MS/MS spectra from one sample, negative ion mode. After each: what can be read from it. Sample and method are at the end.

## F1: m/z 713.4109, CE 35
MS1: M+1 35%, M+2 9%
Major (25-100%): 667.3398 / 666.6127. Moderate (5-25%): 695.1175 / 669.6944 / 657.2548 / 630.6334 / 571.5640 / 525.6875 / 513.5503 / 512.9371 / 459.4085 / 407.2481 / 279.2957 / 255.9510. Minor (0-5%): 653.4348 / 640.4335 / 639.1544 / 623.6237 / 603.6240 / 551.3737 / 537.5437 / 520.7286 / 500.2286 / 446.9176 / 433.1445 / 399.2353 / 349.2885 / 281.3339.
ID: Tentative composition C37H61O13-. This scan alone may not settle the call. Much of the strong signal is not assigned to this ion. Observed at 5755 s.

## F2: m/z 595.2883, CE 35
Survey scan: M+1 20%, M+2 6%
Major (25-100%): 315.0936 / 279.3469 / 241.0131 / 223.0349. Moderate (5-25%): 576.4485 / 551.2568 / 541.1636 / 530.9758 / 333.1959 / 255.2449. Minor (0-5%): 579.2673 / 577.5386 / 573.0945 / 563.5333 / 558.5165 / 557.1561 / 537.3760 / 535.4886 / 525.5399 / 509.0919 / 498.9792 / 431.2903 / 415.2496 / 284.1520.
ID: Tentative composition C27H48O12P-. Observed at 5774 s.

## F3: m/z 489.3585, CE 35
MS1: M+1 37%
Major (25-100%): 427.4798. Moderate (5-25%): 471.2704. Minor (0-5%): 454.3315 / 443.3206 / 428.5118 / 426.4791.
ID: Tentative composition C30H49O5-. Much of the strong signal is not assigned to this ion. Observed at 5792 s.

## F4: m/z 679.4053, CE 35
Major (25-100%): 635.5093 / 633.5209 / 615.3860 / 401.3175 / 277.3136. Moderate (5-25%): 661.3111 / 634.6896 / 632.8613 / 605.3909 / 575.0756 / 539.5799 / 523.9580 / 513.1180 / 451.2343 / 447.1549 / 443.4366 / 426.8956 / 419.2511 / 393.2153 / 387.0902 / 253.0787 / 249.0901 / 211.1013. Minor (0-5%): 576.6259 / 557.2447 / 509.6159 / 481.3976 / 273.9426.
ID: Tentative composition C37H59O11-. This ion alone may not settle the call. Much of the strong signal is not assigned to this ion. The spectrum may be mixed. Observed at 5747 s.

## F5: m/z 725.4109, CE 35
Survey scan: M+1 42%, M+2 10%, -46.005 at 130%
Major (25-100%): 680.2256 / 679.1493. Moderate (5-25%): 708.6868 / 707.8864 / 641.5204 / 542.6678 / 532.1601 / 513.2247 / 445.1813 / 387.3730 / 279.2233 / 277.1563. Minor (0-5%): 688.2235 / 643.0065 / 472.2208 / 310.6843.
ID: Tentative composition C38H61O13-. This scan alone may not settle the call. Much of the strong signal is not assigned to this ion. Observed at 5761 s.

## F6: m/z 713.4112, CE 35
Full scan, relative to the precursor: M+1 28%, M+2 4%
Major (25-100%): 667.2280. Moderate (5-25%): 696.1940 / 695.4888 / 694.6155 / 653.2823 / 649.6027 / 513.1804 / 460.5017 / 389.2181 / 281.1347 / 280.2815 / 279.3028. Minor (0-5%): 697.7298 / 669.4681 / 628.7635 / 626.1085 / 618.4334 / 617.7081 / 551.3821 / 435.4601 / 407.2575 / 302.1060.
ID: Tentative composition C37H61O13-. This scan alone may not settle the call. Much of the strong signal is not assigned to this ion. Observed at 5752 s.

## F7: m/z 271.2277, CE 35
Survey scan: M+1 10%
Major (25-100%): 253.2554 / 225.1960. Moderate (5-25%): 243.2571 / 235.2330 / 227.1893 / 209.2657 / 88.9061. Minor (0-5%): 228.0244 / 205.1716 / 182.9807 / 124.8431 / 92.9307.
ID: Tentative composition C16H31O3-. Much of the strong signal is not assigned to this ion. Observed at 5754 s.

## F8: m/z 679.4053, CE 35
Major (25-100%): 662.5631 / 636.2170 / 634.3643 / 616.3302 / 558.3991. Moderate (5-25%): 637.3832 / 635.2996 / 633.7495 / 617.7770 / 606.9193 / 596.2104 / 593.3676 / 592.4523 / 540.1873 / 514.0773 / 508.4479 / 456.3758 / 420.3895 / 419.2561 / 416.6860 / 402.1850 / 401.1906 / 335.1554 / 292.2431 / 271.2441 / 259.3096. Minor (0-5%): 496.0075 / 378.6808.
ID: Tentative composition C37H59O11-. This ion alone may not settle the call. Much of the strong signal is not assigned to this ion. The spectrum may be mixed. Observed at 5748 s.

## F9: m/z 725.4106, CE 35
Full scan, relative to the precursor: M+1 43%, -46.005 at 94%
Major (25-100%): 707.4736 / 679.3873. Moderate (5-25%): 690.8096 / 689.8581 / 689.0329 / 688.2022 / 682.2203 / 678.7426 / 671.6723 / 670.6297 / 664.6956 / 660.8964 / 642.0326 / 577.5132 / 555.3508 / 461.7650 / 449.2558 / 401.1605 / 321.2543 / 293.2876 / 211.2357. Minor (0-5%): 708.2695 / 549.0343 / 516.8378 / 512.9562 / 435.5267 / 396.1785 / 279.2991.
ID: Tentative composition C38H61O13-. This scan alone may not settle the call. Much of the strong signal is not assigned to this ion. Observed at 5742 s.

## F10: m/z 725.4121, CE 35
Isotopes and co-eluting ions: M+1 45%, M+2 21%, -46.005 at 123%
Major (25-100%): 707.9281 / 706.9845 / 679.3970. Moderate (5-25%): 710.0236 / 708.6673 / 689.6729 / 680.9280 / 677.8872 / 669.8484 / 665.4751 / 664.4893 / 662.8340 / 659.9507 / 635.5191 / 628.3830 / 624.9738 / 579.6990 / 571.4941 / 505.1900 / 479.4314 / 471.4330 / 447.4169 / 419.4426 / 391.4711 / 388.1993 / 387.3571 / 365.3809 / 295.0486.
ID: Tentative composition C38H61O13-. Much of the strong signal is not assigned to this ion. Observed at 5744 s.

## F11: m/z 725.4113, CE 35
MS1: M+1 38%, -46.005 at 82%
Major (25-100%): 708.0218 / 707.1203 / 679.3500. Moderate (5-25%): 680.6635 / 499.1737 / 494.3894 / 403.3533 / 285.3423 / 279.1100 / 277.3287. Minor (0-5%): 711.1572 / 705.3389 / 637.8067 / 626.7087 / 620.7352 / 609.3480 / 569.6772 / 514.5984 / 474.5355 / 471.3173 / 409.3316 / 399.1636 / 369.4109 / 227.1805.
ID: Tentative composition C38H61O13-. This scan alone may not settle the call. Much of the strong signal is not assigned to this ion. Observed at 5739 s.

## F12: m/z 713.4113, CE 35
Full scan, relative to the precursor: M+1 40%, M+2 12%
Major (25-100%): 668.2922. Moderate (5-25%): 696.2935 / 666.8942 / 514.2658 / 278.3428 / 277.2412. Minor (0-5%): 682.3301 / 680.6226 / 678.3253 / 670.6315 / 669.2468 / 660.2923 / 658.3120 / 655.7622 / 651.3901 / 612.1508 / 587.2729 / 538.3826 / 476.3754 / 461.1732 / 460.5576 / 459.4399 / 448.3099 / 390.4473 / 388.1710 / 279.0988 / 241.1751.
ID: Tentative composition C37H61O13-. This scan alone may not settle the call. Much of the strong signal is not assigned to this ion. Observed at 5751 s.

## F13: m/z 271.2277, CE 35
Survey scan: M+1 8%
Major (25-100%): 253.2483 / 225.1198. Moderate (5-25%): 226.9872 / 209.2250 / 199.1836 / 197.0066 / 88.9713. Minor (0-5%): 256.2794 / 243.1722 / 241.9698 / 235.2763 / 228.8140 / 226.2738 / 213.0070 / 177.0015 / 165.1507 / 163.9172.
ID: Tentative composition C16H31O3-. Much of the strong signal is not assigned to this ion. Observed at 5757 s.

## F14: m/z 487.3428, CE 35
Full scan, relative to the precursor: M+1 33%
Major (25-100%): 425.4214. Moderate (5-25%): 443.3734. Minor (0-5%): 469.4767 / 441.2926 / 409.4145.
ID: Tentative composition C30H47O5-. This scan alone may not settle the call. Much of the strong signal is not assigned to this ion. Observed at 5756 s.

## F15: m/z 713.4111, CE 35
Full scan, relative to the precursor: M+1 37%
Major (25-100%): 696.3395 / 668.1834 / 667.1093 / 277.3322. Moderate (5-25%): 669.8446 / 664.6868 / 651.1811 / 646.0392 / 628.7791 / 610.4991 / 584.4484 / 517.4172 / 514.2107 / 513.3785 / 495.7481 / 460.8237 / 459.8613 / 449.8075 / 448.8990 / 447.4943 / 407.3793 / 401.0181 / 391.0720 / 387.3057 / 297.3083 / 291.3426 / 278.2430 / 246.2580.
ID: Tentative composition C37H61O13-. Much of the strong signal is not assigned to this ion. Observed at 5748 s.

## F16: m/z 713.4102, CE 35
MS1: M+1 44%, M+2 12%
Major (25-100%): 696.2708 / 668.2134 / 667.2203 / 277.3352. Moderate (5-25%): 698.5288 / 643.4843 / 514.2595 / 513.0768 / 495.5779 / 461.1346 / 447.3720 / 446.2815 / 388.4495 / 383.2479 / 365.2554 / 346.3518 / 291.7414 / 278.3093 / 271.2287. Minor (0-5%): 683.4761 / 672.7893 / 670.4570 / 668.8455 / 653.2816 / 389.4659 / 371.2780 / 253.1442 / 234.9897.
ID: Tentative composition C37H61O13-. This scan alone may not settle the call. Much of the strong signal is not assigned to this ion. Observed at 5745 s.

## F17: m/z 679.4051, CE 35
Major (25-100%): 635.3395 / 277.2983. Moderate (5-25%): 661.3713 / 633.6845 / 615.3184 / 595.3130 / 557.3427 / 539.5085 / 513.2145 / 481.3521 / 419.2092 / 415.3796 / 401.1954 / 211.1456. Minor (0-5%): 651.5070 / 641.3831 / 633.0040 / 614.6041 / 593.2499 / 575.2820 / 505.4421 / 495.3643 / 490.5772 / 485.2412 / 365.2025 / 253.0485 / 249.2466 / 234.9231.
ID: Tentative composition C37H59O11-. This ion alone may not settle the call. Much of the strong signal is not assigned to this ion. The spectrum may be mixed. Observed at 5750 s.

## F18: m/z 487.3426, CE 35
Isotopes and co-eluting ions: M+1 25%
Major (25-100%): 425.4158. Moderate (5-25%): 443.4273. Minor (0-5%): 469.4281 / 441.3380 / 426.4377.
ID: Tentative composition C30H47O5-. This scan alone may not settle the call. Much of the strong signal is not assigned to this ion. Observed at 5762 s.

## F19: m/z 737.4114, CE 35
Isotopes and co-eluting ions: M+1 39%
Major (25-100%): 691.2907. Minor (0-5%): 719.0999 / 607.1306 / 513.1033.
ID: Tentative composition C39H61O13-. This scan alone may not settle the call. Much of the strong signal is not assigned to this ion. Observed at 5794 s.

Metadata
Listed for the study as a whole: Petroselinum crispum, blank sample
Acquired on: LTQ-FT (Thermo Fisher Scientific)
This injection: organism: Petroselinum crispum; treatment: cultivation shelf grown; tissue: shoot
Data set: LC-MS analysis of parsley
Repository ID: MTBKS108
